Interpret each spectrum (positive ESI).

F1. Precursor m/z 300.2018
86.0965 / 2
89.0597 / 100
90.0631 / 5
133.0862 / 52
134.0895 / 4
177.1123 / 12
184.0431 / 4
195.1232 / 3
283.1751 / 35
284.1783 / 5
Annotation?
[M+NH4]+ of C12H26O7, probably Hexaethylene glycol, OCCOCCOCCOCCOCCOCCO. Class: Organooxygen compounds. tR 1.9 min.
Possible structures for C12H26O7 [M+NH4]+ (probability): 71% Hexaethylene glycol, OCCOCCOCCOCCOCCOCCO; 29% not listed
Peaks: 283.1751 = C12H27O7+ (loss of NH3); 133.0862 = C6H13O3+ from *CCOCCOCCO; 89.0597 = C4H9O2+ from *CCOCCO

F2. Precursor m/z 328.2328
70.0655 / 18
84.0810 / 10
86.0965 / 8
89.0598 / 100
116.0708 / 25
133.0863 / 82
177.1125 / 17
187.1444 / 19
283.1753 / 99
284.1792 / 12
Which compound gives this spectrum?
Tentative composition C14H34NO7+. tR 1.8 min.
Peaks: 283.1753 = C12H27O7+ (loss of C2H7N); 177.1125 = C8H17O4+ (loss of C6H17NO3); 133.0863 = C6H13O3+ (loss of C8H21NO4); 89.0598 = C4H9O2+

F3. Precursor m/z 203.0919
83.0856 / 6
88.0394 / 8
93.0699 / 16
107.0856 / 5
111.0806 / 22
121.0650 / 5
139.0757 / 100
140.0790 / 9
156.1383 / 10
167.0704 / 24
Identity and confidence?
C9H15O5+; most likely C9H14O5 as [M+H]+. No structure assigned. tR 2.0 min.
Peaks: 167.0704 = C9H11O3+ (loss of 2 H2O); 139.0757 = C8H11O2+ (loss of CH2O2 + H2O); 121.0650 = C8H9O+ (loss of CH6O4); 111.0806 = C7H11O+ (loss of C2H4O4); 107.0856 = C8H11+ (loss of CH4O5); 93.0699 = C7H9+ (loss of C2H6O5); 83.0856 = C6H11+ (loss of C3H4O5)

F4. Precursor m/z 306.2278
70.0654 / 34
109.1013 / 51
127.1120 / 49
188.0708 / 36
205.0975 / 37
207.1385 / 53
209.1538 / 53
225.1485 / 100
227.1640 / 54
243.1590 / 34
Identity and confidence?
Tentative composition C15H32NO5+. tR 2.0 min.
Peaks: 243.1590 = C13H23O4+ (loss of C2H9NO); 227.1640 = C13H23O3+ (loss of C2H9NO2); 225.1485 = C13H21O3+ (loss of C2H11NO2); 209.1538 = C13H21O2+ (loss of C2H11NO3); 207.1385 = C13H19O2+ (loss of C2H13NO3); 127.1120 = C8H15O+ (loss of C7H17NO4); 109.1013 = C8H13+ (loss of C7H19NO5)

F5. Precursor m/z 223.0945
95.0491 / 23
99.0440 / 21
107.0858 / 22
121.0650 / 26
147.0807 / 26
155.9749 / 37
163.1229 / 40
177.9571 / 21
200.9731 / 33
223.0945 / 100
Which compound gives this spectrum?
C10H16NaO4+; most likely C10H16O4 as [M+Na]+. No structure assigned. A better scan would help confirm this. tR 1.9 min.
Peaks: 223.0945 = C10H16NaO4+ precursor; 147.0807 = C10H11O+ (loss of H5NaO3); 121.0650 = C8H9O+ (loss of C2H7NaO3); 107.0858 = C8H11+ (loss of C2H5NaO4); 99.0440 = C5H7O2+ (loss of C5H9NaO2); 95.0491 = C6H7O+ (loss of C4H9NaO3)

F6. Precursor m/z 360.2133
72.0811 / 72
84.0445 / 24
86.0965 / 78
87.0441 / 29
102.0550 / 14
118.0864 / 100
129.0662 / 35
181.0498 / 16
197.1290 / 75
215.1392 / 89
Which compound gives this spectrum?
[M+H]+ of C16H29N3O6; a weak lead is Glu-Ile-Val, CCC(C)C(NC(=O)C(N)CCC(=O)O)C(=O)NC(C(=O)O)C(C)C or something close to it. Class: Polypeptides. tR 2.0 min.
Possible structures for C16H29N3O6 [M+H]+ (probability): 34% Glu-Ile-Val, CCC(C)C(NC(=O)C(N)CCC(=O)O)C(=O)NC(C(=O)O)C(C)C; 9% Glu-Leu-Val, CC(C)CC(NC(=O)C(N)CCC(=O)O)C(=O)NC(C(=O)O)C(C)C; 57% not listed
Peaks: 215.1392 = C10H19N2O3+ (loss of C6H11NO3); 197.1290 = C10H17N2O2+ (loss of C6H13NO4); 181.0498 = C9H9O4+ (loss of C7H21N3O2); 129.0662 = C5H9N2O2+; 118.0864 = C5H12NO2+; 102.0550 = C4H8NO2+; 87.0441 = C4H7O2+; 86.0965 = C5H12N+; 84.0445 = C4H6NO+; 72.0811 = C4H10N+

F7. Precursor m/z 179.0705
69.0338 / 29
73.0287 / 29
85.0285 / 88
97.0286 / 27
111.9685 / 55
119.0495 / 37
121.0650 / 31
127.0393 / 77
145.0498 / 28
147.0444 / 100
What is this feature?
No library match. Candidate ion formulas, none certain: C10H11O3+, score 0.65. Under C10H11O3+: fragments: 147.0444 C9H7O2+, 127.0393 C6H7O3+, 121.0650 C8H9O+, 119.0495 C8H7O+, 97.0286 C5H5O2+, 85.0285 C4H5O2+, 73.0287 C3H5O2+, 69.0338 C4H5O+. Precursor loses CH4O to 147.0444, C2H4O2 to 119.0495. tR 2.0 min.

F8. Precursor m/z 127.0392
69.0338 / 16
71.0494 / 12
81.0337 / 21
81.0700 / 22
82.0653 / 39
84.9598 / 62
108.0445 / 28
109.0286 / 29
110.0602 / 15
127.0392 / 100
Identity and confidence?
The ion is C6H7O3+. tR 1.8 min.

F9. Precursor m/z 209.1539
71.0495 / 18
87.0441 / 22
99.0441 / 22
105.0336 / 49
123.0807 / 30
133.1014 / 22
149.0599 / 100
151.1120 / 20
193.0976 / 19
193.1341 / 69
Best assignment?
C13H21O2+; most likely C13H20O2 as [M+H]+. No structure assigned. tR 1.8 min.

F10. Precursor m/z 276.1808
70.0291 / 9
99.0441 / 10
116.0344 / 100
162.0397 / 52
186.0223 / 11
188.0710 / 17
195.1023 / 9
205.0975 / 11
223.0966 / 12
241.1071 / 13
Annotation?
Tentative composition C13H26NO5+. This ion alone may not settle the call. tR 2.0 min.
Peaks: 195.1023 = C11H15O3+ (loss of C2H11NO2); 162.0397 = C5H8NO5+ (loss of C8H18); 116.0344 = C4H6NO3+ (loss of C9H20O2); 99.0441 = C5H7O2+ (loss of C8H19NO3); 70.0291 = C3H4NO+

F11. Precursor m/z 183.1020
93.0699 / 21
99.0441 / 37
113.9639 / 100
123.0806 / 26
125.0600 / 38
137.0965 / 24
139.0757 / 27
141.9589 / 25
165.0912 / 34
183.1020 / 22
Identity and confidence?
C10H15O3+; most likely C10H14O3 as [M+H]+. No structure assigned. tR 2.0 min.
Peaks: 183.1020 = C10H15O3+ precursor; 165.0912 = C10H13O2+ (loss of H2O); 139.0757 = C8H11O2+ (loss of C2H4O); 137.0965 = C9H13O+ (loss of CH2O2); 125.0600 = C7H9O2+ (loss of C3H6O); 123.0806 = C8H11O+ (loss of C2H4O2); 99.0441 = C5H7O2+ (loss of C5H8O); 93.0699 = C7H9+ (loss of C3H6O3)

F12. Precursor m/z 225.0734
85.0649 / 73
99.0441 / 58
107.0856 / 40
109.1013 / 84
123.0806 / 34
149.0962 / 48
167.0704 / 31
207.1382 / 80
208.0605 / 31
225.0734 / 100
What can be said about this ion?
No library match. Formula: undetermined. By mass alone: 123.0806 C8H11O+, 99.0441 C5H7O2+, 85.0649 C5H9O+. tR 2.0 min.

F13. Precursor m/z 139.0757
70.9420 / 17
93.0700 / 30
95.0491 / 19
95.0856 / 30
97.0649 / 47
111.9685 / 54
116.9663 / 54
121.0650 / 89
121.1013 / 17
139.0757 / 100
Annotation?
C8H11O2+; most likely C8H10O2 as [M+H]+. No structure assigned. A better scan would help confirm this. tR 1.9 min.
Peaks: 139.0757 = C8H11O2+ precursor; 121.0650 = C8H9O+ (loss of H2O); 97.0649 = C6H9O+ (loss of C2H2O); 95.0856 = C7H11+ (loss of CO2); 95.0491 = C6H7O+ (loss of C2H4O); 93.0700 = C7H9+ (loss of CH2O2)

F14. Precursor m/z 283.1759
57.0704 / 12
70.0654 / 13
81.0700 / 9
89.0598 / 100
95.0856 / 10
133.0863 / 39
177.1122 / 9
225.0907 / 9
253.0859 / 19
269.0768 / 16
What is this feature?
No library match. Formula: undetermined. By mass alone: 133.0863 C6H13O3+, 89.0598 C4H9O2+, 81.0700 C6H9+, 70.0654 C4H8N+, 57.0704 C4H9+. tR 2.0 min.

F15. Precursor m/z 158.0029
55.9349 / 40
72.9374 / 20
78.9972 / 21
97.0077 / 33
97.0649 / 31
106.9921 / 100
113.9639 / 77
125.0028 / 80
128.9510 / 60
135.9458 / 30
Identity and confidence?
Reads as iron adduct ion (FeC5H10O2+). tR 1.8 min.

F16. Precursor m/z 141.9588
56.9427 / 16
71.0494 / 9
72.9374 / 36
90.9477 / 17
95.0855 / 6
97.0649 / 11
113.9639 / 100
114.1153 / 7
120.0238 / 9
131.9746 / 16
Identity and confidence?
Reads as iron adduct ion (FeC3H4NO2+). tR 1.7 min.

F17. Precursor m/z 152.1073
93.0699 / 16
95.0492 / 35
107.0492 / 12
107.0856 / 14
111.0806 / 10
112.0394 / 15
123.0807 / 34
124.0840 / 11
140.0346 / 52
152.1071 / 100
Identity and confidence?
C9H14NO+; most likely C9H13NO as [M+H]+. No structure assigned. tR 1.7 min.
Peaks: 152.1071 = C9H14NO+ precursor; 123.0807 = C8H11O+ (loss of CH3N); 111.0806 = C7H11O+ (loss of C2H3N); 107.0856 = C8H11+ (loss of CH3NO); 107.0492 = C7H7O+ (loss of C2H7N); 95.0492 = C6H7O+ (loss of C3H7N); 93.0699 = C7H9+ (loss of C2H5NO)

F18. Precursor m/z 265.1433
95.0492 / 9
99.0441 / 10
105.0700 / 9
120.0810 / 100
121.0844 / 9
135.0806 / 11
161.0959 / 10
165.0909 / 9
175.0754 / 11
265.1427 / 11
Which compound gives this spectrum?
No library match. Formula: undetermined. By mass alone: 161.0959 C11H13O+, 135.0806 C9H11O+, 120.0810 C8H10N+, 105.0700 C8H9+, 99.0441 C5H7O2+, 95.0492 C6H7O+. tR 1.8 min.

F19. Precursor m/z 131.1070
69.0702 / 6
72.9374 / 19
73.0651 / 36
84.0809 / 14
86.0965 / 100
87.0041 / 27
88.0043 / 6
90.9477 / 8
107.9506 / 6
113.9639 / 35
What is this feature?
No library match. Formula: undetermined. By mass alone: 86.0965 C5H12N+, 84.0809 C5H10N+, 73.0651 C4H9O+, 69.0702 C5H9+. tR 1.9 min.

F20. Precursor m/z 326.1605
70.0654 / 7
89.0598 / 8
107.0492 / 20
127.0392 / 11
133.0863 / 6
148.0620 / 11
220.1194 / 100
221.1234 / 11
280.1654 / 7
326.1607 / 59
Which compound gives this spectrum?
Tentative composition C17H20N5O2+. tR 1.9 min.
Possible structures for C17H19N5O2 [M+H]+ (probability): 43% 4-[[[9-(oxan-2-yl)purin-6-yl]amino]methyl]phenol, Oc1ccc(CNc2ncnc3c2ncn3C2CCCCO2)cc1; 3% 2-[[[9-(oxan-2-yl)purin-6-yl]amino]methyl]phenol, Oc1ccccc1CNc1ncnc2c1ncn2C1CCCCO1; 54% not listed
Peaks: 326.1607 = C17H20N5O2+ precursor; 220.1194 = C10H14N5O+ (loss of C7H6O); 148.0620 = C6H6N5+ (loss of C11H14O2); 107.0492 = C7H7O+; 70.0654 = C4H8N+

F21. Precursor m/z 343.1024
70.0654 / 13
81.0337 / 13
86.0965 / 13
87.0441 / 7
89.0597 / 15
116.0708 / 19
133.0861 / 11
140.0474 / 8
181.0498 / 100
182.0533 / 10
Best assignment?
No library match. Formula: undetermined. Precursor loses C6H10O5 to 181.0498. By mass alone: 133.0861 C6H13O3+, 116.0708 C5H10NO2+, 89.0597 C4H9O2+, 87.0441 C4H7O2+, 86.0965 C5H12N+, 81.0337 C5H5O+, 70.0654 C4H8N+. tR 1.9 min.

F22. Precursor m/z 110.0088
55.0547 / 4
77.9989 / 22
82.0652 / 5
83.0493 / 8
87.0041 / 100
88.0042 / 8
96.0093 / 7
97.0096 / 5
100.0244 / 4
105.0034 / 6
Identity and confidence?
Reads as magnesium adduct ion (MgC3H4NO2+). tR 1.8 min.

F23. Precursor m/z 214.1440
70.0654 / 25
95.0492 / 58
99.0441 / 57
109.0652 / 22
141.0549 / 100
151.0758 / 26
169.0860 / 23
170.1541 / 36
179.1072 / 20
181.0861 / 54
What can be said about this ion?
Tentative composition C11H20NO3+. tR 1.8 min.
Peaks: 179.1072 = C11H15O2+ (loss of H2O + NH3); 170.1541 = C10H20NO+ (loss of CO2); 169.0860 = C9H13O3+ (loss of C2H7N); 151.0758 = C9H11O2+ (loss of C2H9NO); 141.0549 = C7H9O3+ (loss of C4H11N); 109.0652 = C7H9O+ (loss of C4H11NO2); 99.0441 = C5H7O2+ (loss of C6H13NO); 95.0492 = C6H7O+ (loss of C5H13NO2)

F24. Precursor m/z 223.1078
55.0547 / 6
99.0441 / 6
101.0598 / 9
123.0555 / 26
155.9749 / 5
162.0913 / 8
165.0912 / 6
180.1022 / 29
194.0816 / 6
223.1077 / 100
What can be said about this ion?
[M]+ of C11H15N2O3; best candidate, uncertain: 5-(3-carbamoylpyridin-1-ium-1-yl)pentanoic acid, NC(=O)c1ccc[n+](CCCCC(=O)O)c1. tR 2.0 min.
Possible structures for C11H15N2O3 [M]+ (probability): 64% 5-(3-carbamoylpyridin-1-ium-1-yl)pentanoic acid, NC(=O)c1ccc[n+](CCCCC(=O)O)c1; 36% not listed
Peaks: 223.1077 = C11H15N2O3+ precursor; 194.0816 = C10H12NO3+ (loss of CH3N); 180.1022 = C10H14NO2+ (loss of HNCO); 165.0912 = C10H13O2+ (loss of CH2N2O); 162.0913 = C10H12NO+ (loss of CH3NO2); 123.0555 = C6H7N2O+ (loss of C5H8O2); 101.0598 = C5H9O2+ (loss of C6H6N2O); 99.0441 = C5H7O2+ (loss of C6H8N2O); 55.0547 = C4H7+ (loss of C7H8N2O3)

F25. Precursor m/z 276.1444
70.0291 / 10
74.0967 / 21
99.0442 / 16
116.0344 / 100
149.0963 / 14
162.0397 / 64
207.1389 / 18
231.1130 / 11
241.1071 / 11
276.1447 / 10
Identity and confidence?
C12H22NO6+; most likely C12H21NO6 as [M+H]+. No structure assigned. Class: Carboxylic acids and derivatives. A better scan would help confirm this. tR 1.6 min.
Peaks: 276.1447 = C12H22NO6+ precursor; 241.1071 = C12H17O5+ (loss of H2O + NH3); 162.0397 = C5H8NO5+ (loss of C7H14O); 149.0963 = C10H13O+ (loss of C2H9NO5); 116.0344 = C4H6NO3+ (loss of C8H16O3); 99.0442 = C5H7O2+ (loss of C7H15NO4); 74.0967 = C4H12N+; 70.0291 = C3H4NO+

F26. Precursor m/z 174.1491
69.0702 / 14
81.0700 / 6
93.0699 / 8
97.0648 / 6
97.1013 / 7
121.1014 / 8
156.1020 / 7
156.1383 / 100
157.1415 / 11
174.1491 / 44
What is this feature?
[M+H]+ of C9H19NO2; best candidate, uncertain: 9-aminononanoic acid, NCCCCCCCCC(=O)O. tR 2.0 min.
Possible structures for C9H19NO2 [M+H]+ (probability): 68% 9-aminononanoic acid, NCCCCCCCCC(=O)O; 32% not listed
Peaks: 174.1491 = C9H20NO2+ precursor; 156.1383 = C9H18NO+ (loss of H2O); 121.1014 = C9H13+ (loss of 2 H2O + NH3); 97.1013 = C7H13+ (loss of C2H7NO2); 97.0648 = C6H9O+ (loss of C3H11NO); 93.0699 = C7H9+ (loss of C2H11NO2); 81.0700 = C6H9+ (loss of C3H11NO2); 69.0702 = C5H9+ (loss of C4H11NO2)

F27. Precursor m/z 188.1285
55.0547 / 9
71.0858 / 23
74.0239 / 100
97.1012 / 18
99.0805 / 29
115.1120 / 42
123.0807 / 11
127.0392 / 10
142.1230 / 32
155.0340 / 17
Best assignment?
[M+H]+ of C9H17NO3; best candidate, uncertain: 2-amino-4-oxononanoic acid, CCCCCC(=O)CC(N)C(=O)O. Class: Carboxylic acids and derivatives. tR 1.9 min.
Possible structures for C9H17NO3 [M+H]+ (probability): 68% 2-amino-4-oxononanoic acid, CCCCCC(=O)CC(N)C(=O)O; 32% not listed
Peaks: 142.1230 = C8H16NO+ (loss of CH2O2); 123.0807 = C8H11O+ (loss of CH7NO2); 115.1120 = C7H15O+ (loss of C2H3NO2); 99.0805 = C6H11O+ (loss of C3H7NO2); 97.1012 = C7H13+ (loss of C2H5NO3); 74.0239 = C2H4NO2+ (loss of C7H14O); 71.0858 = C5H11+ (loss of C4H7NO3); 55.0547 = C4H7+ (loss of C5H11NO3)

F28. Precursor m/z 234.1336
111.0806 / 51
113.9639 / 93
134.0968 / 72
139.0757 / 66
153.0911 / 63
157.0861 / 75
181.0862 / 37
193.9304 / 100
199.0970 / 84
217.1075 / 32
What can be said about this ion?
The ion is C10H20NO5+. tR 1.9 min.
Peaks: 217.1075 = C10H17O5+ (loss of NH3); 199.0970 = C10H15O4+ (loss of H2O + NH3); 181.0862 = C10H13O3+ (loss of 2 H2O + NH3); 157.0861 = C8H13O3+ (loss of C2H7NO2); 153.0911 = C9H13O2+ (loss of CH7NO3); 139.0757 = C8H11O2+ (loss of C2H9NO3); 111.0806 = C7H11O+ (loss of C3H9NO4)

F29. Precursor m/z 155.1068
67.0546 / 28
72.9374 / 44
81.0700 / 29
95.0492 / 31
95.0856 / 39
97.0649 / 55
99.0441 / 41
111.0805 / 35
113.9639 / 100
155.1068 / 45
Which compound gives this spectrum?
C9H15O2+; most likely C9H14O2 as [M+H]+. No structure assigned. tR 1.8 min.
Peaks: 155.1068 = C9H15O2+ precursor; 111.0805 = C7H11O+ (loss of C2H4O); 99.0441 = C5H7O2+ (loss of C4H8); 97.0649 = C6H9O+ (loss of C3H6O); 95.0856 = C7H11+ (loss of C2H4O2); 95.0492 = C6H7O+ (loss of C3H8O); 81.0700 = C6H9+ (loss of C3H6O2); 67.0546 = C5H7+ (loss of C4H8O2)

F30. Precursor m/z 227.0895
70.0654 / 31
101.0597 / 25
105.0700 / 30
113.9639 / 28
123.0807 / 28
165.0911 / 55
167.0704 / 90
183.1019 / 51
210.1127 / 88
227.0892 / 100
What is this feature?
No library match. Formula: undetermined. By mass alone: 101.0597 C5H9O2+, 70.0654 C4H8N+. tR 1.7 min.

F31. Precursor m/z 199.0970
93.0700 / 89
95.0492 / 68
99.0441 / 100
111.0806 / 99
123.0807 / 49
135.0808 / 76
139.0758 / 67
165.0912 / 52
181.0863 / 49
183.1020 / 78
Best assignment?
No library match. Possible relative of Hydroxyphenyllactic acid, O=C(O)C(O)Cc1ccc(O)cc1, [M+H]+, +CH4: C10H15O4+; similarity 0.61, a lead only. Candidate ion formulas, none certain: C10H15O4+, score 0.88. If right, neutral C10H14O4, [M+H]+. Under C10H15O4+: fragment formulas: 181.0863 C10H13O3+, 139.0758 C8H11O2+, 135.0808 C9H11O+, 123.0807 C8H11O+, 111.0806 C7H11O+, 99.0441 C5H7O2+, 95.0492 C6H7O+, 93.0700 C7H9+. Precursor loses H2O to 181.0863, C2H4O2 to 139.0758, CH2O2 + H2O to 135.0808. tR 2.0 min.

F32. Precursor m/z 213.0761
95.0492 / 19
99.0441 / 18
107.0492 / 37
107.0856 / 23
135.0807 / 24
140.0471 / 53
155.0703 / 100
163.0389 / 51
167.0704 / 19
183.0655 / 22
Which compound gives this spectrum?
[M+H]+ of C10H12O5; best candidate, uncertain: Danielone, COc1cc(C(=O)CO)cc(OC)c1O. tR 2.0 min.
Possible structures for C10H12O5 [M+H]+ (probability): 64% Danielone, COc1cc(C(=O)CO)cc(OC)c1O; 36% not listed
Peaks: 183.0655 = C9H11O4+ (loss of CH2O); 167.0704 = C9H11O3+ (loss of CH2O2); 163.0389 = C9H7O3+ (loss of CH6O2); 155.0703 = C8H11O3+ (loss of C2H2O2); 140.0471 = C7H8O3+•; 135.0807 = C9H11O+ (loss of CH2O4); 107.0856 = C8H11+ (loss of C2H2O5); 107.0492 = C7H7O+ (loss of C3H6O4); 99.0441 = C5H7O2+ (loss of C5H6O3); 95.0492 = C6H7O+ (loss of C4H6O4)

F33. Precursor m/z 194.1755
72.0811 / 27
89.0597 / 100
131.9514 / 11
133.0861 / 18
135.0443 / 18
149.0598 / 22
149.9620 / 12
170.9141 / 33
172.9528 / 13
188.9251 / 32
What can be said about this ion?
Tentative composition C9H24NO3+. This spectrum alone may not be enough to confirm it. tR 1.7 min.

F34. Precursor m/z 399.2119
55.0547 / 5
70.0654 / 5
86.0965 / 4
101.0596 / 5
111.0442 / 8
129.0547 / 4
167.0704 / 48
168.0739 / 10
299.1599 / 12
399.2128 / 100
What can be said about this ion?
Tentative composition C19H31N2O7+. tR 1.9 min.
Peaks: 399.2128 = C19H31N2O7+ precursor; 299.1599 = C14H23N2O5+ (loss of C5H8O2); 167.0704 = C9H11O3+; 129.0547 = C6H9O3+; 111.0442 = C6H7O2+; 101.0596 = C5H9O2+; 86.0965 = C5H12N+; 70.0654 = C4H8N+; 55.0547 = C4H7+

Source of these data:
Species: Homo sapiens
Instrument: Q Exactive
Study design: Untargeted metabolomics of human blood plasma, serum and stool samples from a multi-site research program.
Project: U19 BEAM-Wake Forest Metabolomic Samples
Keywords: Serum, Plasma, Fecal
